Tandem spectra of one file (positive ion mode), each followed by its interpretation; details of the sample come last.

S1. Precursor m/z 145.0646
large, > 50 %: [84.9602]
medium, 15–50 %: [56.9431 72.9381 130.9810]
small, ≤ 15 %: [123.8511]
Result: Tentative composition C10H9O+. This ion alone may not settle the call. Some main peaks are unassigned, so the spectrum may be mixed. The spectrum may be mixed. Observed at 0.6 min. Energy setting: 40.

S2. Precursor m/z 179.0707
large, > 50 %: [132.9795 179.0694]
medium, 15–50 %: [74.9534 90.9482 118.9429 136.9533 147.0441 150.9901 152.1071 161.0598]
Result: Tentative composition C10H11O3+. This ion alone may not settle the call. Some main peaks are unassigned, so the spectrum may be mixed. The spectrum may be mixed. Observed at 0.6 min. Energy setting: 40.

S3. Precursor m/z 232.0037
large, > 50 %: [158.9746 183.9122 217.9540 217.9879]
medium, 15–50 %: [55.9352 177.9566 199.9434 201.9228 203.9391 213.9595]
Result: Reads as inorganic or metal-containing ion. The spectrum may be mixed. Observed at 0.6 min. Energy setting: 40.

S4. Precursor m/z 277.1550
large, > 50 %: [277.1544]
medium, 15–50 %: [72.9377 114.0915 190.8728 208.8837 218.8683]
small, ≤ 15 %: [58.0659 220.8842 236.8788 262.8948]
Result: Tentative composition C15H21N2O3+. This scan alone may not settle the call. The spectrum may be mixed. Observed at 0.6 min. Energy setting: 40.

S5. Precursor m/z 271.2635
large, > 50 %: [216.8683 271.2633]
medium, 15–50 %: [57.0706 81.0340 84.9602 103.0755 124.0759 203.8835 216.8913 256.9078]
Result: C17H35O2+; most likely C17H34O2 as [M+H]+. No structure assigned. The spectrum may be mixed. Observed at 0.6 min. Energy setting: 40.

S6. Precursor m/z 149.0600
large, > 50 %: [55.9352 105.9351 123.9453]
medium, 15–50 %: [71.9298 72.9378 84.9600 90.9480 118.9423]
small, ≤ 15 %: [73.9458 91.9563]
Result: Reads as inorganic or metal-containing ion. The spectrum may be mixed. Observed at 0.6 min. Energy setting: 40.

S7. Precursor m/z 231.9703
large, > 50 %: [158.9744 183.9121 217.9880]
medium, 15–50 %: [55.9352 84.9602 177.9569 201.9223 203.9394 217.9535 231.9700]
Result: Reads as inorganic or metal-containing ion. The spectrum may be mixed. Observed at 0.6 min. Energy setting: 40.

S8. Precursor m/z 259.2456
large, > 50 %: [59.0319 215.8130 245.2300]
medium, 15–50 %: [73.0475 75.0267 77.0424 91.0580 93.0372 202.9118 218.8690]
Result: Formula: undetermined. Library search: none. The spectrum may be mixed. Observed at 0.6 min. Energy setting: 40.

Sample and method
Sample origin: Triticum aestivum
MS platform: Thermo Q Exactive HF-X Orbitrap
Material: grain
Method: positive polarity, C18
Extract: 80% methanol
Strain: Zhengmai 7698
Run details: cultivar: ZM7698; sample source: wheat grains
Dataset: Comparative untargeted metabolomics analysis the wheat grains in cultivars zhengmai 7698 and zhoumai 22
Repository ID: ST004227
